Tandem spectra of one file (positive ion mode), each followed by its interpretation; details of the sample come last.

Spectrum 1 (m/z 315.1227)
60.0813:8 81.0701:2 85.0286:69[C4H5O2+] 95.0857:1 105.0337:14[C7H5O+ benzoyl] 144.1019:2 149.0600:100[C9H9O2+] 150.0632:7 155.1431:3 232.8897:1 250.9013:2 257.1749:6
-> [M+H]+ of C18H18O5, probably Diethylene glycol dibenzoate, O=C(OCCOCCOC(=O)c1ccccc1)c1ccccc1. Estimated probability 0.79. It comes off at 229 s.
Ranked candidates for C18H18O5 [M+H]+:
  Diethylene glycol dibenzoate, O=C(OCCOCCOC(=O)c1ccccc1)c1ccccc1 79%
  none of these 21%

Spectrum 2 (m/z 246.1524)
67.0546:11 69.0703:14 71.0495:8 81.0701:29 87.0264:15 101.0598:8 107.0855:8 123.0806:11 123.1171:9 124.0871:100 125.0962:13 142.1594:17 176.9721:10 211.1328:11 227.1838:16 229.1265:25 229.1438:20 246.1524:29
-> Composition C12H24NO2S+; not identified further. This scan alone may not settle the call. It comes off at 223 s.

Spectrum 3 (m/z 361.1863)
93.0700:10[C7H9+] 95.0856:35[C7H11+] 99.0441:5[C5H7O2+] 105.0337:14[C7H5O+] 109.1013:15[C8H13+] 119.0857:35[C9H11+] 123.0806:10[C8H11O+] 137.0963:100[C9H13O+] 138.0995:8 143.0704:8[C7H11O3+] 155.1068:39[C9H15O2+] 156.1102:5 163.0755:37[C10H11O2+] 164.0790:8 169.0862:5[C9H13O3+] 173.1174:20[C9H17O3+] 187.0964:10[C9H15O4+] 229.1439:26[C12H21O4+]
-> Tentative composition C17H29O8+. Estimated probability 0.70. It comes off at 223 s.

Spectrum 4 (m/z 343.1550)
69.0703:12[C5H9+] 93.0701:4[C7H9+] 95.0857:9[C7H11+] 97.0650:4[C6H9O+] 105.0337:78[C7H5O+] 106.0370:4 119.0858:8[C9H11+] 123.0807:14[C8H11O+] 125.0597:3 125.0965:4 137.0963:18[C9H13O+] 143.0706:10[C7H11O3+] 155.1068:7[C9H15O2+] 163.0755:100[C10H11O2+] 164.0788:12 169.0862:6[C9H13O3+] 187.0966:13[C9H15O4+] 229.1438:24
-> Likely Di(propylene glycol) dibenzoate, CC(COCC(C)OC(=O)c1ccccc1)OC(=O)c1ccccc1 or a close isomer (C20H22O5, [M+H]+). Class: Benzene and substituted derivatives. Estimated probability 0.82. It comes off at 221 s.
Ranked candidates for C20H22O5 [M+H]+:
  Di(propylene glycol) dibenzoate, CC(COCC(C)OC(=O)c1ccccc1)OC(=O)c1ccccc1 46%
  2-(2-benzoyloxypropoxy)propyl benzoate, CC(COC(=O)c1ccccc1)OCC(C)OC(=O)c1ccccc1 22%
  3-(3-benzoyloxypropoxy)propyl benzoate, O=C(OCCCOCCCOC(=O)c1ccccc1)c1ccccc1 10%
  2-(1-benzoyloxypropan-2-yloxy)propyl benzoate, CC(COC(=O)c1ccccc1)OC(C)COC(=O)c1ccccc1 5%
  1-(1-benzoyloxypropoxy)propyl benzoate, CCC(OC(=O)c1ccccc1)OC(CC)OC(=O)c1ccccc1 5%
  none of these 12%

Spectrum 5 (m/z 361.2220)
93.0700:7[C7H9+] 95.0856:28[C7H11+] 97.1013:10[C7H13+] 105.0337:18[C7H5O+] 109.1014:12[C8H13+] 119.0857:33[C9H11+] 123.0805:8[C8H11O+] 125.0962:13[C8H13O+] 137.0963:100[C9H13O+] 138.0997:7 155.1068:37[C9H15O2+] 163.0756:36[C10H11O2+] 164.0788:9 173.0809:12[C8H13O4+] 173.1174:20[C9H17O3+] 189.1124:9[C9H17O4+] 229.1437:53[C12H21O4+] 230.1471:9
-> Tentative composition C18H33O7+. This ion alone may not settle the call. Estimated probability 0.55. It comes off at 224 s.

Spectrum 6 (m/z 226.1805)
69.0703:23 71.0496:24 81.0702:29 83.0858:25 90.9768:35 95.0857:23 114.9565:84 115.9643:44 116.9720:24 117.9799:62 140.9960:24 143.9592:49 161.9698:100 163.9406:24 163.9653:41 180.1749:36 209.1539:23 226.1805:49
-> Composition C13H24NO2+; not identified further. This scan alone may not settle the call. Much of the strong signal is not assigned to this ion. It comes off at 221 s.

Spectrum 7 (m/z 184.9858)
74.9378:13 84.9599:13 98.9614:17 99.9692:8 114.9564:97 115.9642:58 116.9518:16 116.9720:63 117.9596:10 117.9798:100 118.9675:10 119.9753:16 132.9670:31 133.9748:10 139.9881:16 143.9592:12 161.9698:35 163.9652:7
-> Likely inorganic or metal-containing ion. Estimated probability 0.80. It comes off at 210 s.

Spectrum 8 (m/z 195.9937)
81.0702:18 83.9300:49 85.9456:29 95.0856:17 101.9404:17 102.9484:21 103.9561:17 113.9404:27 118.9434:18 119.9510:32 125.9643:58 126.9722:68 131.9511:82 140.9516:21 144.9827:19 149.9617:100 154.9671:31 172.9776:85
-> Likely inorganic or metal-containing ion. Estimated probability 0.80. It comes off at 223 s.

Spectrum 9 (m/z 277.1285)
69.0703:3 81.0702:5[C6H9+] 97.1014:3 105.0184:7[C3H5O4+] 115.0391:6[C5H7O3+] 121.1014:11[C9H13+] 129.0184:11[C5H5O4+] 133.0497:15[C5H9O4+] 139.1119:20[C9H15O+] 157.0497:100[C7H9O4+] 158.0532:8 175.0966:3 185.1174:7[C10H17O3+ (loss of C2H4O4)] 203.0916:4 203.1279:17[C10H19O4+ (loss of C2H2O3)] 213.9231:5 243.1594:68 244.1626:3
-> Tentatively Triethyl citrate, CCOC(=O)CC(O)(CC(=O)OCC)C(=O)OCC (C12H20O7, [M+H]+). Estimated probability 0.59. It comes off at 210 s.
Ranked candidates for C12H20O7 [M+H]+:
  Triethyl citrate, CCOC(=O)CC(O)(CC(=O)OCC)C(=O)OCC 59%
  CCOC(=O)C1OC(C)(OCC)OC1C(=O)OCC 5%
  none of these 36%

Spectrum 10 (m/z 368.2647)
59.0497:16[C3H7O+] 66.0250:2 73.0287:2 85.0649:4 87.0443:10[C4H7O2+] 89.0599:100[C4H9O2+] 90.0632:4 103.0754:7[C5H11O2+] 133.0861:35[C6H13O3+] 134.0895:3 147.1018:11[C7H15O3+] 177.1123:8[C8H17O4+] 199.9553:3 255.1203:10 255.2723:3 264.2777:3 294.9885:3
-> Ion C17H38NO7+, likely [M+NH4]+ of C17H34O7; structure open. Estimated probability 0.86. It comes off at 209 s.

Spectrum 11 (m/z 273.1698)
69.0702:6[C5H9+] 79.0544:5[C6H7+] 81.0701:27[C6H9+] 87.0080:3 95.0856:27[C7H11+] 96.0890:3 105.0699:4 123.0806:54[C8H11O+] 124.0841:5 133.0649:14[C9H9O+] 141.0908:10[C8H13O2+] 151.0756:100 151.1120:3 152.0789:10 169.0862:8[C9H13O3+] 187.0966:5[C9H15O4+ (loss of C5H10O)] 249.9258:3 255.1597:10[C14H23O4+ (loss of H2O)]
-> Composition C14H25O5+; not identified further. Estimated probability 0.99. It comes off at 219 s.

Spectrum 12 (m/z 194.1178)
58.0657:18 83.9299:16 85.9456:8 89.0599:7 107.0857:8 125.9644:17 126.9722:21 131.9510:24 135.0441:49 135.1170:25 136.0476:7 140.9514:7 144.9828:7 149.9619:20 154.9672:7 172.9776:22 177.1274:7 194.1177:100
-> Tentative composition C11H16NO2+. It comes off at 213 s.

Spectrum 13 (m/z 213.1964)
55.0548:18[C4H7+] 67.0547:13[C5H7+] 69.0703:23[C5H9+] 73.0400:100[C2H5N2O+] 81.0701:26[C6H9+] 83.0857:31[C6H11+] 95.0856:59[C7H11+] 97.0650:14[C6H9O+] 97.1013:25[C7H13+] 109.1014:17[C8H13+] 119.0858:20 123.0806:18 127.0754:13 133.1017:14 137.0963:15 161.1328:49 195.1381:20 213.1964:86[C12H25N2O+ (precursor)]
-> Ion C12H25N2O+, likely [M+H]+ of C12H24N2O; structure open. Estimated probability 0.76. It comes off at 214 s.
Ranked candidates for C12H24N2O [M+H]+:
  C=CCCCCCCCCCNC(N)=O (in silico) 20%
  none of these 80%

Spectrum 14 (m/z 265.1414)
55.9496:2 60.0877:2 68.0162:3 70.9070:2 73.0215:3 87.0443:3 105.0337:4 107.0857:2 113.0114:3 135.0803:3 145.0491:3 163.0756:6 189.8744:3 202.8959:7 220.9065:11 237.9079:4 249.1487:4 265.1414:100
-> Composition C13H22NaO4+; not identified further. This ion alone may not settle the call. It comes off at 230 s.

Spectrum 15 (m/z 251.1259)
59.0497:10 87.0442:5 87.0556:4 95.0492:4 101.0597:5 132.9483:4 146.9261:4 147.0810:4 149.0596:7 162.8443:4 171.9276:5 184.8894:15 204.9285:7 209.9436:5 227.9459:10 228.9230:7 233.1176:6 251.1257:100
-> Tentative composition C12H20NaO4+. This scan alone may not settle the call. It comes off at 211 s.

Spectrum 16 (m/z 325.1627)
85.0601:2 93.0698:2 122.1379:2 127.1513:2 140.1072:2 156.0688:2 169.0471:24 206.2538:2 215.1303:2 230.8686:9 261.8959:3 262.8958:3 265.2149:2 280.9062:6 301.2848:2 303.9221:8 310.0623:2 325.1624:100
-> Tentative composition C15H26NaO6+. This scan alone may not settle the call. It comes off at 227 s.

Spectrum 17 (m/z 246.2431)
69.0702:2[C5H9+] 71.0494:2[C4H7O+] 88.0759:9[C4H10NO+] 95.0856:2[C7H11+] 97.1012:2[C7H13+] 101.0599:2[C5H9O2+] 102.0915:3[C5H12NO+] 106.0864:6[C4H12NO2+] 123.0806:2 123.1171:2[C9H15+] 124.0870:13 125.0961:3[C8H13O+] 153.1276:2 176.9721:3 211.1336:2 228.2324:5[C14H30NO+ (loss of H2O)] 229.1438:5 246.2431:100[C14H32NO2+ (precursor)]
-> Tentative composition C14H32NO2+. This scan alone may not settle the call. Estimated probability 0.83. It comes off at 214 s.
Ranked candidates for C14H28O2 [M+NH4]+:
  Myristic acid, CCCCCCCCCCCCCC(=O)O 26%
  none of these 74%

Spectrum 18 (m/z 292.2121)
55.0548:3 69.0703:16[C5H9+] 83.0857:5[C6H11+] 97.1013:20[C7H13+] 105.0700:3 107.0856:6[C8H11+] 125.0963:33[C8H13O+] 126.0996:3 135.0806:3 143.1070:3 153.0912:4 171.1018:24 189.1123:47[C9H17O4+] 190.1157:5 239.1645:4 257.1751:100[C14H25O4+ (loss of H2O + NH3)] 258.1785:18 275.1856:4[C14H27O5+ (loss of NH3)]
-> Tentatively neopentyl glycol azelate, CC(C)(CO)COC(=O)CCCCCCCC(=O)O (C14H26O5, [M+NH4]+). Estimated probability 0.54. It comes off at 225 s.
Ranked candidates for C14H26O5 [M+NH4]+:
  neopentyl glycol azelate, CC(C)(CO)COC(=O)CCCCCCCC(=O)O 54%
  9-(5-hydroxypentoxy)-9-oxononanoic acid, O=C(O)CCCCCCCC(=O)OCCCCCO 4%
  none of these 42%

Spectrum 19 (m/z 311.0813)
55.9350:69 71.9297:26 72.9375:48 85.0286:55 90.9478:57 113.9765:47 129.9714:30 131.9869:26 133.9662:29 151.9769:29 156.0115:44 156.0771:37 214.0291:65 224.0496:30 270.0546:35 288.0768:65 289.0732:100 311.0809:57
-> Probably not a sample metabolite as such: iron adduct ion, FeC13H21NO4+. Estimated probability 0.80. It comes off at 213 s.

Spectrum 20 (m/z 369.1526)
57.0704:2[C4H9+] 59.0496:6[C3H7O+] 87.0442:3[C4H7O2+] 89.0599:30[C4H9O2+] 90.0631:3 90.9768:2 101.0599:2[C5H9O2+] 103.0754:4[C5H11O2+] 133.0862:12[C6H13O3+] 177.1123:7[C8H17O4+] 197.0788:3[C8H14NaO4+] 215.1279:4[C11H19O4+] 253.0494:2 255.1213:4[C11H20NaO5+] 261.7624:2 298.3251:2 324.3467:2 369.1524:100[C16H26NaO8+ (precursor)]
-> Tentative composition C16H26NaO8+. Estimated probability 0.68. It comes off at 210 s.
Ranked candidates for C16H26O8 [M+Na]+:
  5-[6-(4-carboxybutanoyloxy)hexoxy]-5-oxopentanoic acid, O=C(O)CCCC(=O)OCCCCCCOC(=O)CCCC(=O)O 24%
  CC(C)C(=O)OCC(COC(=O)C(C)C)OC(=O)CCCC(=O)O 4%
  none of these 72%

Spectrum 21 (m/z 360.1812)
105.0337:43[C7H5O+] 106.0371:3 116.0708:4 142.1655:2 163.0755:100[C10H11O2+] 164.0790:10 169.0865:1 203.1206:1 270.2419:1 282.2554:1 302.2759:1 320.8038:1 348.9724:2
-> Tentatively Di(propylene glycol) dibenzoate, CC(COCC(C)OC(=O)c1ccccc1)OC(=O)c1ccccc1 (C20H22O5, [M+NH4]+). Class: Benzene and substituted derivatives. Estimated probability 0.63. It comes off at 212 s.
Ranked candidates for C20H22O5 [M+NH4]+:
  Di(propylene glycol) dibenzoate, CC(COCC(C)OC(=O)c1ccccc1)OC(=O)c1ccccc1 63%
  2-(2-benzoyloxypropoxy)propyl benzoate, CC(COC(=O)c1ccccc1)OCC(C)OC(=O)c1ccccc1 14%
  2-(1-benzoyloxypropan-2-yloxy)propyl benzoate, CC(COC(=O)c1ccccc1)OC(C)COC(=O)c1ccccc1 6%
  3-(3-benzoyloxypropoxy)propyl benzoate, O=C(OCCCOCCCOC(=O)c1ccccc1)c1ccccc1 4%
  none of these 13%

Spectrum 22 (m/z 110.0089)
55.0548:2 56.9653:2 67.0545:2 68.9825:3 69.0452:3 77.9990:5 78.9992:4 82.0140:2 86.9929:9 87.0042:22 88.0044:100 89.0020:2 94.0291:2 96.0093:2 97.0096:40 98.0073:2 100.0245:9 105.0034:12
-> Probably not a sample metabolite as such: magnesium adduct ion, MgC3H4NO2+. This scan alone may not settle the call. Estimated probability 0.94. It comes off at 222 s.

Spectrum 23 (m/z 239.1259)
59.0497:26[C3H7O+] 81.0701:17[C6H9+] 90.9767:20 93.0700:10[C7H9+] 95.0857:10[C7H11+] 105.0337:60[C7H5O+] 121.1012:11[C9H13+] 123.0805:12[C8H11O+] 135.1170:12[C10H15+] 149.0599:26 149.1327:12 163.0757:55 177.1279:21 195.1380:23 205.1227:14 221.1178:15 223.1331:19 239.1260:100[C11H20NaO4+ (precursor)]
-> Tentative composition C11H20NaO4+. This spectrum alone may not be enough to confirm it. Estimated probability 0.71. It comes off at 214 s.

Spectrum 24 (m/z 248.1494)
55.0548:23[C4H7+] 57.0340:47[C3H5O+] 59.0497:83[C3H7O+] 67.0547:26[C5H7+] 71.0495:47[C4H7O+] 81.0702:27[C6H9+] 85.0650:23[C5H9O+] 97.0649:24[C6H9O+] 97.1014:29[C7H13+] 99.0441:39[C5H7O2+] 101.0599:86[C5H9O2+] 109.1014:29[C8H13+] 121.1014:27[C9H13+] 123.0805:46[C8H11O+] 124.0871:100 131.0705:29[C6H11O3+] 208.9440:37 226.9548:31
-> Ion C11H22NO5+, likely [M+NH4]+ of C11H18O5; structure open. Estimated probability 0.72. It comes off at 212 s.

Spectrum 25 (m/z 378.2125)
69.0703:7[C5H9+] 83.0493:2 83.0857:3 101.0599:7[C5H9O2+] 111.0442:16[C6H7O2+] 111.0805:1 129.0548:12[C6H9O3+] 147.0654:4[C6H11O4+] 157.0862:2 175.0966:2 187.0966:7[C9H15O4+] 188.0997:1 197.1177:1 215.1282:100[C11H19O4+] 216.1315:11 229.1438:6[C12H21O4+] 233.1389:3 343.1760:3
-> Ion C17H32NO8+, likely [M+NH4]+ of C17H28O8; structure open. Class: Carboxylic acids and derivatives. Estimated probability 0.99. It comes off at 219 s.
Ranked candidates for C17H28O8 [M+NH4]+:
  CC(C)(COC(=O)CCCCC(=O)O)COC(=O)CCCCC(=O)O 30%
  6-[5-(5-carboxypentanoyloxy)pentoxy]-6-oxohexanoic acid, O=C(O)CCCCC(=O)OCCCCCOC(=O)CCCCC(=O)O 10%
  6-[3-(5-carboxypentanoyloxy)pentoxy]-6-oxohexanoic acid, CCC(CCOC(=O)CCCCC(=O)O)OC(=O)CCCCC(=O)O 7%
  6-[4-(5-carboxypentanoyloxy)pentoxy]-6-oxohexanoic acid, CC(CCCOC(=O)CCCCC(=O)O)OC(=O)CCCCC(=O)O 4%
  none of these 49%

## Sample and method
Species: Mus musculus
Instrument: Q Exactive
Preparation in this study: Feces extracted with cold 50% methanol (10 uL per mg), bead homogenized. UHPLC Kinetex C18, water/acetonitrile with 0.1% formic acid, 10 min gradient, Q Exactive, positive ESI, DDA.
Material: serum
Method: C18 positive mode DDA Q Exactive
Project: Maternal Infant Mouse Antibiotics
Tags: antibiotics, milk
MassIVE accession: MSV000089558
